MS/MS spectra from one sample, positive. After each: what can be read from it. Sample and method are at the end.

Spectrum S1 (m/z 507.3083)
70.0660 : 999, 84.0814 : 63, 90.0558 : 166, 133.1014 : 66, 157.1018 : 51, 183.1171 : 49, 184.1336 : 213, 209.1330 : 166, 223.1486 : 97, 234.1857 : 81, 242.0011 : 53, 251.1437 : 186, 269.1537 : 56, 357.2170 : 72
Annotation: Fragments with one fitting formula: 157.1018 C12H13+, 133.1014 C10H13+, 84.0814 C5H10N+. Formula: undetermined. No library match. RT 12.1 min.

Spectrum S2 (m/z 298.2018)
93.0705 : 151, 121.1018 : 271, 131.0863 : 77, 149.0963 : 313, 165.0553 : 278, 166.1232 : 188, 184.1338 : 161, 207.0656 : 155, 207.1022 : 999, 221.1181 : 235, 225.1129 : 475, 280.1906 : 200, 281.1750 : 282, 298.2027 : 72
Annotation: Composition C16H28NO4+; not identified further. RT 12.1 min.
Peak assignments: 93.0705 C7H9+; 121.1018 C9H13+; 131.0863 C10H11+; 149.0963 C10H13O+; 166.1232 C10H16NO+; 184.1338 C10H18NO2+; 221.1181 C13H17O3+; 225.1129 C12H17O4+; 281.1750 C16H25O4+; 298.2027 C16H28NO4+ precursor

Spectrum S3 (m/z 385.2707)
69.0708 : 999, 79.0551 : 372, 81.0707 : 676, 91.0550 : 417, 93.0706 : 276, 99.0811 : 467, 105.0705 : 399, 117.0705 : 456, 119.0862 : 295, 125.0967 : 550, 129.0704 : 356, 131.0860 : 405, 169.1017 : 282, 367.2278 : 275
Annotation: Fragments with one fitting formula: 169.1017 C13H13+, 131.0860 C10H11+, 129.0704 C10H9+, 125.0967 C8H13O+, 119.0862 C9H11+, 117.0705 C9H9+, 105.0705 C8H9+, 99.0811 C6H11O+, 93.0706 C7H9+, 91.0550 C7H7+, 81.0707 C6H9+. Formula: undetermined. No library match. RT 12.1 min.

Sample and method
Organism or sample type: Bacillus amyloliquefaciens
Mass spectrometer: Q Exactive
Study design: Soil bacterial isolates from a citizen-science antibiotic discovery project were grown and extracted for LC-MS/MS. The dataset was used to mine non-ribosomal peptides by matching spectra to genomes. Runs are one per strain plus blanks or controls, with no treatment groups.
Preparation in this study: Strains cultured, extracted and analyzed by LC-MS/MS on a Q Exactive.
Strain: GZYCT-4
Data set: Tiny Earth JGI strains Batch 1
Accession: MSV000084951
